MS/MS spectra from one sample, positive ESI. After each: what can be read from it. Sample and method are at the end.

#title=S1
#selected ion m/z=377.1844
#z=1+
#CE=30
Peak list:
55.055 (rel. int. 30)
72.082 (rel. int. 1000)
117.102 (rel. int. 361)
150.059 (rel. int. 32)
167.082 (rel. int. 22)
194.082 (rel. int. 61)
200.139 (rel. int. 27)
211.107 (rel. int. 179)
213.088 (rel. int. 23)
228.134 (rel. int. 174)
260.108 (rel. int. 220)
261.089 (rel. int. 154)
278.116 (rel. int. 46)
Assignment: Tentatively Val-Gln-Met, CSCCC(NC(=O)C(CCC(N)=O)NC(=O)C(N)C(C)C)C(=O)O or a related isomer (C15H28N4O5S, [M+H]+). Class: Polypeptides. Estimated probability 0.53. tR 5.6 min.
Candidates for C15H28N4O5S [M+H]+, with the chance of each: Val-Gln-Met, CSCCC(NC(=O)C(CCC(N)=O)NC(=O)C(N)C(C)C)C(=O)O, p=53%; other, p=47%
Peaks: 260.108 C10H18N3O3S+; 228.134 C10H18N3O3+; 194.082 C10H12NO3+; 117.102 C5H13N2O+; 72.082 C4H10N+

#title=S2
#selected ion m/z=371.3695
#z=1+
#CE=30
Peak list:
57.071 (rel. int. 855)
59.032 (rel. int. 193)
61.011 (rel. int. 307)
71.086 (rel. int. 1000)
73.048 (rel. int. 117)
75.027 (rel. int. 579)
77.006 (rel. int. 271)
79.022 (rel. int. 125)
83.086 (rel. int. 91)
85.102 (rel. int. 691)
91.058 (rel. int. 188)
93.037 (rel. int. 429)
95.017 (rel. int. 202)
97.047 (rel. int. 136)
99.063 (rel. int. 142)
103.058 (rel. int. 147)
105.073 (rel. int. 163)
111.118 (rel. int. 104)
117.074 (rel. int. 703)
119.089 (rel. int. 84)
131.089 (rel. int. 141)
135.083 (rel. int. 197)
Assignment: Small ions: 111.118 C8H15+, 85.102 C6H13+, 83.086 C6H11+, 71.086 C5H11+. No formula scored well. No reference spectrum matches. tR 5.6 min.

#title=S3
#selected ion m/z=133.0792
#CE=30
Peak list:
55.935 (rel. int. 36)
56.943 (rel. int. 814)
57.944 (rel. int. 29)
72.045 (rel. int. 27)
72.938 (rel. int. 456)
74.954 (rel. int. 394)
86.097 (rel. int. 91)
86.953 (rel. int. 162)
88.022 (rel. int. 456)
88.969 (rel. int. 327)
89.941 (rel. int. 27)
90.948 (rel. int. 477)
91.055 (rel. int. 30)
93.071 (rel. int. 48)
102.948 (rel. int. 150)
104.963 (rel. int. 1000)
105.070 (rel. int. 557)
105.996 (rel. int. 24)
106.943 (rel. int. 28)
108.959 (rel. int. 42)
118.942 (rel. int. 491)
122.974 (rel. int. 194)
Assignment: Best ion formula, uncertain: C5H13N2S+. Some main peaks are unassigned, so the spectrum may be mixed. The spectrum may be mixed. tR 5.6 min.

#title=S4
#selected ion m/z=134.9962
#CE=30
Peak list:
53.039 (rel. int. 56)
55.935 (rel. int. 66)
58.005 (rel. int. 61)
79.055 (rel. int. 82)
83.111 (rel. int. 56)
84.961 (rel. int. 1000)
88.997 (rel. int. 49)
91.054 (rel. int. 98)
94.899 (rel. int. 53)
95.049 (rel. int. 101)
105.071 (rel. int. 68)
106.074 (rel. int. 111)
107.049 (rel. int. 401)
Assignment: No formula scored well. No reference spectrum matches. tR 5.7 min.

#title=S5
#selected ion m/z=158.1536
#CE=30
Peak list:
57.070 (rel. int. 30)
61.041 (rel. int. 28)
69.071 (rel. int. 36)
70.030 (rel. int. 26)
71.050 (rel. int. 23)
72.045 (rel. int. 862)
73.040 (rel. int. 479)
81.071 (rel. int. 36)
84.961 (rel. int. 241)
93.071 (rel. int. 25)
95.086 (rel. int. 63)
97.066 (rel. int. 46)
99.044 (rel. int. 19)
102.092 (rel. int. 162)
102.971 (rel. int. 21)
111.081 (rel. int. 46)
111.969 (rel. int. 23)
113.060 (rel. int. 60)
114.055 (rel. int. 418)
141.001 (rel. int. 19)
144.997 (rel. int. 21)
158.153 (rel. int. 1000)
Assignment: Likely formula C9H19NO ([M+H]+, ion C9H20NO+). tR 5.7 min.

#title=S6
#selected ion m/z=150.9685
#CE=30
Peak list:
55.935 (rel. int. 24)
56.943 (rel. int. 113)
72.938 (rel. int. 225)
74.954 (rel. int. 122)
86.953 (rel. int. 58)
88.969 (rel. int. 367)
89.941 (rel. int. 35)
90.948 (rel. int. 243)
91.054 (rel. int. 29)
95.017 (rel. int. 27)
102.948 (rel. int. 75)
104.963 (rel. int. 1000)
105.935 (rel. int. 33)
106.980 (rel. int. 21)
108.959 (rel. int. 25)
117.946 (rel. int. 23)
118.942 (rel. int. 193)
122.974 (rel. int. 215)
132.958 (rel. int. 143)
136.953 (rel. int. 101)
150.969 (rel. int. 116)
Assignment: Reads as inorganic or metal-containing ion. Estimated probability 0.80. tR 5.7 min.

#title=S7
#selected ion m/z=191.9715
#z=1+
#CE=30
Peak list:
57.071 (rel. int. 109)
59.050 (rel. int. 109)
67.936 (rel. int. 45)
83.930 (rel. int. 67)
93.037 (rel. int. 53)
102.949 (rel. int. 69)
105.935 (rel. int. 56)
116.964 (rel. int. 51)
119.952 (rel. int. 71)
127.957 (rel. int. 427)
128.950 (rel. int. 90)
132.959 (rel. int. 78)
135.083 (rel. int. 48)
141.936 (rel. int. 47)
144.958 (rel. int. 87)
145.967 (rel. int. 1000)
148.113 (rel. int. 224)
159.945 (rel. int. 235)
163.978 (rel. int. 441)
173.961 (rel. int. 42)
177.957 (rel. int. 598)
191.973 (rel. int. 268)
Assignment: Reads as inorganic or metal-containing ion. Estimated probability 0.80. tR 5.7 min.

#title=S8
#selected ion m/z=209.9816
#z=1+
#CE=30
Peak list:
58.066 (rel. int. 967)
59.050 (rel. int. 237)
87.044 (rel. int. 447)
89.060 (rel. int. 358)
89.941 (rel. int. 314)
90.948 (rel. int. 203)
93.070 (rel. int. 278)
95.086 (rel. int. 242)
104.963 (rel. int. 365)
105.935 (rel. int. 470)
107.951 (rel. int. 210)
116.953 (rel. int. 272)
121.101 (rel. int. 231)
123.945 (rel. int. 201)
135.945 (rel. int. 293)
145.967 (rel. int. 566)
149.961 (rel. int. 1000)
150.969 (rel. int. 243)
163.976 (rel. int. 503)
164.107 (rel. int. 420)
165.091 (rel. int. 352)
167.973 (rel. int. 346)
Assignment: Reads as iron adduct ion (FeC5H9NO3Na+). Estimated probability 0.67. tR 5.7 min.

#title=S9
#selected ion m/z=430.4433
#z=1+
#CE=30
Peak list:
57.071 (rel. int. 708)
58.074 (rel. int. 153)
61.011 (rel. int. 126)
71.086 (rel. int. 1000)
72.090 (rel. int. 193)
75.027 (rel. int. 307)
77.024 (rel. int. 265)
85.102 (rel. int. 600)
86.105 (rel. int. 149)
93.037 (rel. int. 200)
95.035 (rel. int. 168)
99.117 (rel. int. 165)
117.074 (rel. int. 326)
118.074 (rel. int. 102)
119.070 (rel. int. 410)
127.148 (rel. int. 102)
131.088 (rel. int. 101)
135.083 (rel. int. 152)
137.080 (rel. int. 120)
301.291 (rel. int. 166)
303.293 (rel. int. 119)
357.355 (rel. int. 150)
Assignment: Small ions: 127.148 C9H19+, 119.070 C5H11O3+, 99.117 C7H15+, 85.102 C6H13+, 77.024 C2H5O3+, 71.086 C5H11+. No formula scored well. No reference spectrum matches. tR 5.7 min.

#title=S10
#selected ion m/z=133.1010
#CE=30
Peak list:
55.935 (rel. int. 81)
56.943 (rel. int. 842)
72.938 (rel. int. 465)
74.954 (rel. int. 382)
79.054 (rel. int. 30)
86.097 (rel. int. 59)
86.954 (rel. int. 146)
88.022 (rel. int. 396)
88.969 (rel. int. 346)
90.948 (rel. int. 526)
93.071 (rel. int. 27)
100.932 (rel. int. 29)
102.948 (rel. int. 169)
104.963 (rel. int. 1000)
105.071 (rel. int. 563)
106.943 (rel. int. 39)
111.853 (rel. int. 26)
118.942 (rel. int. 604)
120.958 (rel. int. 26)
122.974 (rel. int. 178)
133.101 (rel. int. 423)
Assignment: Reads as inorganic or metal-containing ion. Estimated probability 0.80. tR 5.7 min.

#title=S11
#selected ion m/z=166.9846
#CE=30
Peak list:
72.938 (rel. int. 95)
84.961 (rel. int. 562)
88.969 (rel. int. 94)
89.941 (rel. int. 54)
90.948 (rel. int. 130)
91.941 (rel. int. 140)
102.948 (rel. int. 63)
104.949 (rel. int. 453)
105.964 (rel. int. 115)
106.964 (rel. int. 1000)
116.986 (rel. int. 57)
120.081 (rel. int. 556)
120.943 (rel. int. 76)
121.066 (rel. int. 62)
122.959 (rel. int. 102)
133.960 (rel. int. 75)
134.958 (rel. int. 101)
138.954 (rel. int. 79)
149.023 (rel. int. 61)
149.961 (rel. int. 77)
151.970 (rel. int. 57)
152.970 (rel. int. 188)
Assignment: Reads as inorganic or metal-containing ion. Estimated probability 0.80. tR 5.7 min.

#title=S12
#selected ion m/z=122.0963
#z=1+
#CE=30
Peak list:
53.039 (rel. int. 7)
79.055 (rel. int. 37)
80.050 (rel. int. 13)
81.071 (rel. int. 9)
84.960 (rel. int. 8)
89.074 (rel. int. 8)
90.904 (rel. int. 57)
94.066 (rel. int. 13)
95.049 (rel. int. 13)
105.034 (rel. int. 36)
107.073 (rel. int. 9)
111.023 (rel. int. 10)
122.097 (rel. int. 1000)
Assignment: Ion formula C8H12N+; adduct and structure open. tR 5.7 min.

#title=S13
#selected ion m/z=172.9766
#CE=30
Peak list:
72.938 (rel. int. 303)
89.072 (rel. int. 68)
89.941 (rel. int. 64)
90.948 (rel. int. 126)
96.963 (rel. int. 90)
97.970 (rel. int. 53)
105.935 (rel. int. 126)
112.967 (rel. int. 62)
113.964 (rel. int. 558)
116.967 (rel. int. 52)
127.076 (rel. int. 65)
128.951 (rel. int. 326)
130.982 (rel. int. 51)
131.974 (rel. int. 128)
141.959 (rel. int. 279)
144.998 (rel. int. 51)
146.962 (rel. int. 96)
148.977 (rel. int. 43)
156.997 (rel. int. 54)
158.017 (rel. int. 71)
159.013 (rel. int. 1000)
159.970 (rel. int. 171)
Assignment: Reads as inorganic or metal-containing ion. Estimated probability 0.80. tR 5.7 min.

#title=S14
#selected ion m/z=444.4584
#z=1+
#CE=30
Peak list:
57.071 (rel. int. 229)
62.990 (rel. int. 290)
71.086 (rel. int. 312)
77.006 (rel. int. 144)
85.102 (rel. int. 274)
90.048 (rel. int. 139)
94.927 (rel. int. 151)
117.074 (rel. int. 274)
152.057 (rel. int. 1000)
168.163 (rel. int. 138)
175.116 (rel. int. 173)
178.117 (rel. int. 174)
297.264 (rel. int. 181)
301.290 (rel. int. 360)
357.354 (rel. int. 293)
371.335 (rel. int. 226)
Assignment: Small ions: 85.102 C6H13+, 71.086 C5H11+. No formula scored well. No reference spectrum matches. tR 5.7 min.

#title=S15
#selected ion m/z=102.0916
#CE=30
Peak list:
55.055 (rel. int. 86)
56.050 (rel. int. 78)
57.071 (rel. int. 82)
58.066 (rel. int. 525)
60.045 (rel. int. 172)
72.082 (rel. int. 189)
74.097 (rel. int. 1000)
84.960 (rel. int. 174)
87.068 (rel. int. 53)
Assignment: Best ion formula, uncertain: C5H12NO+. Estimated probability 0.84. tR 5.7 min.
Peaks: 74.097 C4H12N+; 72.082 C4H10N+; 60.045 C2H6NO+; 58.066 C3H8N+; 57.071 C4H9+; 56.050 C3H6N+; 55.055 C4H7+

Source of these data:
Sample origin: Homo sapiens
Mass spectrometer: Agilent 6545 QTOF
Sample metadata: strain: MDA-MB-231; material: breast cancer cells; extract: 80% methanol; genotype: control (empty vector); chromatography: Reversed phase; Agilent InfityLab Poroshell 120 SB-C18 (100 x 2.1mm, 2.7um)
Title: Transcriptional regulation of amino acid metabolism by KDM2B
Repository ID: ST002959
